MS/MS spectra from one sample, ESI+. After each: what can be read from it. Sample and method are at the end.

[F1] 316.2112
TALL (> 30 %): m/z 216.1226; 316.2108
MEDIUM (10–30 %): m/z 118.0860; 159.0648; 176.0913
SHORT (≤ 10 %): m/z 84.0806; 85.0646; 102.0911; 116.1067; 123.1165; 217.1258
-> Tentatively COC(=O)CCC(=O)OCCN1C(C)(C)CC(O)CC1(C)C (C16H29NO5, [M+H]+). Retention 0.3 min.
Possible structures for C16H29NO5 [M+H]+ (probability): 0.63 COC(=O)CCC(=O)OCCN1C(C)(C)CC(O)CC1(C)C | 0.06 C=C(CC(=O)OC)OOCCN1C(C)(C)CC(O)CC1(C)C | 0.03 COC(=O)CCC(=O)OCCN1C(C)(C)CCC(O)C1(C)C | 0.28 other
Peak formulas, by exact mass: 84.0806 C5H10N+ | 85.0646 C5H9O+ | 102.0911 C5H12NO+ | 116.1067 C6H14NO+ | 118.0860 C5H12NO2+ (C11H18O3 lost) | 123.1165 C9H15+ (C7H15NO5 lost) | 159.0648 C7H11O4+ (C9H19NO lost) | 176.0913 C7H14NO4+ (C9H16O lost) | 216.1226 C10H18NO4+ (C6H12O lost) | 316.2108 C16H30NO5+ precursor

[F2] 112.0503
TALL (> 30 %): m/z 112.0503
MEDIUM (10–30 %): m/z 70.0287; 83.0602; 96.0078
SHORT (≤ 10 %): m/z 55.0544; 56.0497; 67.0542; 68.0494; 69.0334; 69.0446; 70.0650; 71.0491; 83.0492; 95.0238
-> Ion C4H6N3O+, likely [M+H]+ of C4H5N3O; structure open. Retention 0.3 min.

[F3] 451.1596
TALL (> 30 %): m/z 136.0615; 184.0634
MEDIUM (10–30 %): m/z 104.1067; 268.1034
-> Low-mass fragments fit 136.0615 C5H6N5+, 104.1067 C5H14NO+. Retention 0.3 min.

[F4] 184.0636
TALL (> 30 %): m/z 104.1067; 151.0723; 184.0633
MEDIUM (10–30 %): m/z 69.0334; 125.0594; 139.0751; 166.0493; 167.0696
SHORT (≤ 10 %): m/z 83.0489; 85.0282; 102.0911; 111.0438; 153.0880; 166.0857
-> Tentatively choline sulfate, C[N+](C)(C)CCOS(=O)(=O)[O-] (C5H13NO4S, [M+H]+). Likely class: Organic sulfuric acids and derivatives. This scan alone may not settle the call. Retention 0.3 min.
Possible structures for C5H13NO4S [M+H]+ (probability): 0.66 choline sulfate, C[N+](C)(C)CCOS(=O)(=O)[O-] | 0.34 other
Peak formulas, by exact mass: 69.0334 C4H5O+ (CH9NO3S lost) | 83.0489 C5H7O+ (H7NO3S lost) | 85.0282 C4H5O2+ (CH9NO2S lost) | 102.0911 C5H12NO+ (H2O3S lost) | 104.1067 C5H14NO+ (SO3 lost) | 184.0633 C5H14NO4S+ precursor

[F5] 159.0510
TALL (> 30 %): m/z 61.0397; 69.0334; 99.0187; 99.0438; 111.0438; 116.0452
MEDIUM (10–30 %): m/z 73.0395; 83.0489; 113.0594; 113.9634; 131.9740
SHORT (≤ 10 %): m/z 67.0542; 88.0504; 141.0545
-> Ion C4H7N4O3+, likely [M+H]+ of C4H6N4O3; structure open. Retention 0.3 min.

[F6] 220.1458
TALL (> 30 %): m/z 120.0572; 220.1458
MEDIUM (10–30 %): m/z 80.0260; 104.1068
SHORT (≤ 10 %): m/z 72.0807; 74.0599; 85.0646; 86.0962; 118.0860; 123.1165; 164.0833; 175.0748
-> Ion C11H23ClNO+, likely [M+H]+ of C11H22ClNO; structure open. Retention 0.3 min.
Possible structures for C11H22ClNO [M+H]+ (probability): 0.13 CC1(C)CC(O)CC(C)(C)N1CCCl (in silico) | 0.87 other
Peak formulas, by exact mass: 72.0807 C4H10N+ (C7H13ClO lost) | 74.0599 C3H8NO+ (C8H15Cl lost) | 80.0260 C2H7ClN+ (C9H16O lost) | 85.0646 C5H9O+ (C6H14ClN lost) | 86.0962 C5H12N+ (C6H11ClO lost) | 104.1068 C5H14NO+ (C6H9Cl lost) | 120.0572 C5H11ClN+ (C6H12O lost) | 123.1165 C9H15+ (C2H8ClNO lost) | 164.0833 C7H15ClNO+ (C4H8 lost) | 220.1458 C11H23ClNO+ precursor

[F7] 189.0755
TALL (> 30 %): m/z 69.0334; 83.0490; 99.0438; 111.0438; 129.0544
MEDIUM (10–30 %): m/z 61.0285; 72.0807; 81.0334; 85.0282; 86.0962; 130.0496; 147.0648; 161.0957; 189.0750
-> Losses from the precursor: C2H2O to 147.0648, C2H4O2 to 129.0544. Low-mass fragments fit 147.0648 C6H11O4+, 130.0496 C5H8NO3+, 129.0544 C6H9O3+, 111.0438 C6H7O2+, 99.0438 C5H7O2+, 85.0282 C4H5O2+, 83.0490 C5H7O+, 81.0334 C5H5O+, 69.0334 C4H5O+, 61.0285 C2H5O2+. Retention 0.3 min.

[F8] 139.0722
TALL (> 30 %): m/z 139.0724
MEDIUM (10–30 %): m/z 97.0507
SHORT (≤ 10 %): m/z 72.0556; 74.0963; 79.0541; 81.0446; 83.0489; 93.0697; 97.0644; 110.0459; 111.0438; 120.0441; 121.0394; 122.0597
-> Composition C4H7N6+; not identified further. This scan alone may not settle the call. Retention 0.3 min.

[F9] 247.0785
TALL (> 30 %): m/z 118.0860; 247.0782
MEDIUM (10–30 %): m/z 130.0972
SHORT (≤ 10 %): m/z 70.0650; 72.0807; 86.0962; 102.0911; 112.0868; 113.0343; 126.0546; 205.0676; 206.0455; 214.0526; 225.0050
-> Low-mass fragments fit 126.0546 C6H8NO2+, 113.0343 C4H5N2O2+, 112.0868 C5H10N3+, 72.0807 C4H10N+, 70.0650 C4H8N+. Retention 0.3 min.

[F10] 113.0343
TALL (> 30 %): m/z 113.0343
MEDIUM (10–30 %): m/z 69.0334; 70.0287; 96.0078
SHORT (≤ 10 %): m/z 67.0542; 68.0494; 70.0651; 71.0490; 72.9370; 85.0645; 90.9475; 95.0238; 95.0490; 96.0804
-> [M+H]+ of C4H4N2O2, probably Uracil, O=c1cc[nH]c(=O)[nH]1. Retention 0.3 min.
Possible structures for C4H4N2O2 [M+H]+ (probability): 0.78 Uracil, O=c1cc[nH]c(=O)[nH]1 | 0.22 other
Peak formulas, by exact mass: 70.0287 C3H4NO+ (HNCO lost) | 95.0238 C4H3N2O+ (H2O lost) | 96.0078 C4H2NO2+ (NH3 lost) | 113.0343 C4H5N2O2+ precursor

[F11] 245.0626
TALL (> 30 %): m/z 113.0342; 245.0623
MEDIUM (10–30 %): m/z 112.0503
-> Composition C8H14NaO7+; not identified further. This ion alone may not settle the call. Some main peaks are unassigned, so the spectrum may be mixed. Retention 0.3 min.

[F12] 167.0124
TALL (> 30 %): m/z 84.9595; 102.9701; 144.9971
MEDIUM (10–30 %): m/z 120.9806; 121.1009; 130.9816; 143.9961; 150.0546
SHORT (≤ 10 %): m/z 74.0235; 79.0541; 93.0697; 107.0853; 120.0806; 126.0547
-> Reads as inorganic or metal-containing ion. This scan alone may not settle the call. Retention 0.3 min.

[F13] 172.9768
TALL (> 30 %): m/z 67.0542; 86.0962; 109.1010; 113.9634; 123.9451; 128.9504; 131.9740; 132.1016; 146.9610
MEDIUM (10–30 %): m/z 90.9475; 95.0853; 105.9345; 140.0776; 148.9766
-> Probably not a sample metabolite as such: iron adduct ion, FeC4H7NO3+. Retention 0.4 min.

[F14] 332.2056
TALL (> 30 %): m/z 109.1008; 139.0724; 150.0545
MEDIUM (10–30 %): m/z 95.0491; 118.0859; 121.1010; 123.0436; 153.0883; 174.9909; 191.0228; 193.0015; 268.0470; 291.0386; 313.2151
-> Ion formula probably C16H30NO6+. This scan alone may not settle the call. Retention 0.4 min.
Peak formulas, by exact mass: 95.0491 C6H7O+ | 109.1008 C8H13+ | 123.0436 C7H7O2+ | 150.0545 C8H8NO2+ (C8H22O4 lost)

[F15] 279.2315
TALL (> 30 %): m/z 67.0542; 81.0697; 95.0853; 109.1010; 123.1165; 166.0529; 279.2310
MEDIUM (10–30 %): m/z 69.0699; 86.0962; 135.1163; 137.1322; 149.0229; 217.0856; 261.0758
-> Low-mass fragments fit 137.1322 C10H17+, 135.1163 C10H15+, 123.1165 C9H15+, 109.1010 C8H13+, 95.0853 C7H11+, 86.0962 C5H12N+, 81.0697 C6H9+, 69.0699 C5H9+, 67.0542 C5H7+. Retention 0.4 min.

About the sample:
Source: Alternaria
Instrument: Q Exactive
Run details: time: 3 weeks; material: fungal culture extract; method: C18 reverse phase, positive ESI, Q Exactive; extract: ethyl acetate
Data set: Chemical and Genetic Fungal Diversity
Accession: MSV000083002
